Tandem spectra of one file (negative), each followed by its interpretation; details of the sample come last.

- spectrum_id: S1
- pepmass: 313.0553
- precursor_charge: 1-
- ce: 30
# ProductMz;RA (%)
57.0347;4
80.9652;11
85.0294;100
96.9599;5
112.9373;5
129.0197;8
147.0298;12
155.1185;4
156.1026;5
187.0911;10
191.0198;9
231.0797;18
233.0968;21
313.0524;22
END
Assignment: C13H13O9-; most likely C13H14O9 as [M-H]-. No structure assigned. A better scan would help confirm this. (p = 0.92). tR 3.3 min.
Peak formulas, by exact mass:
57.0347 = C3H5O-
85.0294 = C4H5O2-
129.0197 = C5H5O4-
147.0298 = C5H7O5-
191.0198 = C6H7O7-
313.0524 = C13H13O9- precursor
Possible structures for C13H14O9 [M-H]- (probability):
2-benzoyloxy-3,4,5-trihydroxyhexanedioic acid, O=C(OC(C(=O)O)C(O)C(O)C(O)C(=O)O)c1ccccc1: 0.42
none of these: 0.58

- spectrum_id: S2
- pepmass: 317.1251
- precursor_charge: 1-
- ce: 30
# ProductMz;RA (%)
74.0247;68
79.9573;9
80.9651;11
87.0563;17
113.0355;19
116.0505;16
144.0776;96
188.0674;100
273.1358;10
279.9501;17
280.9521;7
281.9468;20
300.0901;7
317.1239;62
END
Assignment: [M-H]- of C15H18N4O4; a weak lead is NCC(=O)NC(Cc1c[nH]c2ccccc12)C(=O)NCC(=O)O or something close to it. Likely class: Carboxylic acids and derivatives. (p = 0.52). tR 3.3 min.
Peak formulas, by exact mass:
74.0247 = C2H4NO2-
87.0563 = C3H7N2O-
113.0355 = C4H5N2O2-
116.0505 = C8H6N-
144.0776 = C5H10N3O2-
188.0674 = C6H10N3O4-
273.1358 = C14H17N4O2- loss of CO2
317.1239 = C15H17N4O4- precursor
Possible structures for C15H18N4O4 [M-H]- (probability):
NCC(=O)NC(Cc1c[nH]c2ccccc12)C(=O)NCC(=O)O: 0.52
NC(Cc1c[nH]c2ccccc12)C(=O)NCC(=O)NCC(=O)O: 0.06
none of these: 0.42

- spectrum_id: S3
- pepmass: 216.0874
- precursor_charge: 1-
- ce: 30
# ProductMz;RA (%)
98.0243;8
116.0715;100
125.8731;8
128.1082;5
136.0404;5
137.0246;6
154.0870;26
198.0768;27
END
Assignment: Tentatively 2-(3-carboxypropanoylamino)-3-methylbutanoic acid, CC(C)C(NC(=O)CCC(=O)O)C(=O)O (C9H15NO5, [M-H]-). (p = 0.67). tR 3.3 min.
Peak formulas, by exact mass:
98.0243 = C4H4NO2-
116.0715 = C5H10NO2-
128.1082 = C7H14NO- loss of C2O4
136.0404 = C7H6NO2- loss of C2H8O3
137.0246 = C7H5O3- loss of C2H9NO2
154.0870 = C8H12NO2- loss of CH2O3
198.0768 = C9H12NO4- loss of H2O
Possible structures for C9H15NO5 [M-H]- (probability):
2-(3-carboxypropanoylamino)-3-methylbutanoic acid, CC(C)C(NC(=O)CCC(=O)O)C(=O)O: 0.67
N-(3-carboxypropanoyl)-norvaline, CCCC(NC(=O)CCC(=O)O)C(=O)O: 0.08
none of these: 0.25

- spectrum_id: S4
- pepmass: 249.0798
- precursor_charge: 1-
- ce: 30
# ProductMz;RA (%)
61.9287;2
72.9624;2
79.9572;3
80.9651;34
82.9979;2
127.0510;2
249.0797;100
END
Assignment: Ion formula probably C10H17O5S-. Another ion of the same compound would help confirm this. (p = 0.55). tR 3.3 min.
Peak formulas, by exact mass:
80.9651 = HO3S-
82.9979 = H3O5-
249.0797 = C10H17O5S- precursor

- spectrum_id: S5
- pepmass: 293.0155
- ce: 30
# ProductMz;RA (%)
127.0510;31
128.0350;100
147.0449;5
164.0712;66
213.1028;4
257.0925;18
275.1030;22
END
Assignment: No confident match or formula. The spectrum may be mixed. tR 3.3 min.

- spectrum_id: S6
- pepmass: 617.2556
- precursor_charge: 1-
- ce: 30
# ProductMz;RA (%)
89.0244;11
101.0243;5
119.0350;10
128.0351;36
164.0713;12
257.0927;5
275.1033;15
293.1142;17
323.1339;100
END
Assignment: Low-mass fragments fit 128.0351 C5H6NO3-, 119.0350 C4H7O4-, 89.0244 C3H5O3-. Tentative formulas, best first: C27H41N2O14-, score 0.26. tR 3.3 min.

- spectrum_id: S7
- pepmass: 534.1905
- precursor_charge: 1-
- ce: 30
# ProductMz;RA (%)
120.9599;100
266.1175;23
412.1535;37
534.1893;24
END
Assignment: Tentative formulas, best first: C25H32N3O8S-, score 0.74. The first would be C25H33N3O8S as [M-H]-. If C25H32N3O8S-: peaks explained: 412.1535 C18H26N3O6S-, 120.9599 C2HO4S-. tR 3.3 min.

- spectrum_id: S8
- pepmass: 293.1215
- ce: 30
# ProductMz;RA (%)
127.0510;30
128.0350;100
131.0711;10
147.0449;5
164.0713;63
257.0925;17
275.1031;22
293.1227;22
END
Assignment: Low-mass fragments fit 131.0711 C6H11O3-, 128.0350 C5H6NO3-, 127.0510 C5H7N2O2-. The spectrum may be mixed. tR 3.3 min.

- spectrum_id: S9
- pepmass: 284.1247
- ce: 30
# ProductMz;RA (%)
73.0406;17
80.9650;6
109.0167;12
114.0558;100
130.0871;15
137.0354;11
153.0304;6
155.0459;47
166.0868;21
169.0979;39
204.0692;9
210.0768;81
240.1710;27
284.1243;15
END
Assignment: C12H18N3O5-; most likely C12H19N3O5 as [M-H]-. No structure assigned. (p = 0.85) The spectrum may be mixed. tR 3.3 min.
Peak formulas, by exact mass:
73.0406 = C2H5N2O-
109.0167 = C5H3NO2-•
114.0558 = C5H8NO2-
130.0871 = C6H12NO2-
137.0354 = C6H5N2O2-
153.0304 = C6H5N2O3-
155.0459 = C6H7N2O3-
166.0868 = C9H12NO2-
169.0979 = C8H13N2O2-
210.0768 = C10H12NO4- loss of C2H6N2O
284.1243 = C12H18N3O5- precursor

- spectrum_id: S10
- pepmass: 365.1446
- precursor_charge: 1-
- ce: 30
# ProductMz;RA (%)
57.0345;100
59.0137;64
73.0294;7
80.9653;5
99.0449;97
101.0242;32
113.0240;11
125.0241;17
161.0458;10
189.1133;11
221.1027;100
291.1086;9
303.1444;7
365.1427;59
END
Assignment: [M-H]- of C15H26O10; a weak lead is CC(C)OC1OC(COC(=O)CC(C)(O)CC(=O)O)C(O)C(O)C1O or something close to it. Likely class: Saccharolipids. (p = 0.51). tR 3.3 min.
Peak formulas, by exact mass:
57.0345 = C3H5O-
59.0137 = C2H3O2-
73.0294 = C3H5O2-
99.0449 = C5H7O2-
101.0242 = C4H5O3-
113.0240 = C5H5O3-
125.0241 = C6H5O3-
161.0458 = C6H9O5-
189.1133 = C9H17O4-
221.1027 = C9H17O6-
291.1086 = C12H19O8- loss of C3H6O2
303.1444 = C14H23O7- loss of CH2O3
365.1427 = C15H25O10- precursor
Possible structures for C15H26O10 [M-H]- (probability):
CC(C)OC1OC(COC(=O)CC(C)(O)CC(=O)O)C(O)C(O)C1O: 0.26
CC(C)OC1OC(CO)C(OC(=O)CC(C)(O)CC(=O)O)C(O)C1O: 0.08
none of these: 0.66

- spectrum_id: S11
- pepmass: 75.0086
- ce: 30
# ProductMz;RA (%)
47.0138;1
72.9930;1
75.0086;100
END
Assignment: Ion formula C2H3O3-; adduct and structure open. A better scan would help confirm this. tR 3.3 min.

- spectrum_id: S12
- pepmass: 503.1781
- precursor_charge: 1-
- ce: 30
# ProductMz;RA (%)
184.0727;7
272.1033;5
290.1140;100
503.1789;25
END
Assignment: Tentative formulas, best first: C24H31N4O4S2-, score 0.35. tR 3.3 min.

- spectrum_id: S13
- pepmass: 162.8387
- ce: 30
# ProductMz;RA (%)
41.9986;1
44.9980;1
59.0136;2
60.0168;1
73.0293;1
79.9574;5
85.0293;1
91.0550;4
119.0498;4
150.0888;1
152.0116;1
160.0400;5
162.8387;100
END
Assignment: Not annotated. tR 3.3 min.

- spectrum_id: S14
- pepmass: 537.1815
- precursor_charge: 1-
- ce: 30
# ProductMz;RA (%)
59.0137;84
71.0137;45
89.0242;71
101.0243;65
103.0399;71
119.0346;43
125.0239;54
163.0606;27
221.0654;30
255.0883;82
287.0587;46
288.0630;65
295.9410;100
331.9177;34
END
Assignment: Ion formula C22H33O15-; adduct and structure open. Likely class: Organooxygen compounds. (p = 0.99). tR 3.4 min.
Peak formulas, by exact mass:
59.0137 = C2H3O2-
71.0137 = C3H3O2-
89.0242 = C3H5O3-
101.0243 = C4H5O3-
103.0399 = C4H7O3-
119.0346 = C4H7O4-
125.0239 = C6H5O3-
163.0606 = C6H11O5-
221.0654 = C8H13O7-
288.0630 = C15H12O6-•

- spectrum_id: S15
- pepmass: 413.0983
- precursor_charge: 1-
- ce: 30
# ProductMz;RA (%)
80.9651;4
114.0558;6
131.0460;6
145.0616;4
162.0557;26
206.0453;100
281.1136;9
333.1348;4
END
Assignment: Ion formula probably C20H17N2O8-. A better scan would help confirm this. (p = 0.74). tR 3.4 min.
Peak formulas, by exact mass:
114.0558 = C5H8NO2-
131.0460 = C4H7N2O3-
145.0616 = C5H9N2O3-
162.0557 = C9H8NO2-
206.0453 = C10H8NO4-

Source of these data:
Sample origin: Mus musculus
Acquired on: Thermo Orbitrap Exploris 120
Dose: 24 mg/kg
Extract: 80% methanol-water
Strain: C57BL/6J
Material: ileal contents
Time: 8 weeks
Treatment: sodium fluoride (gavage)
Project: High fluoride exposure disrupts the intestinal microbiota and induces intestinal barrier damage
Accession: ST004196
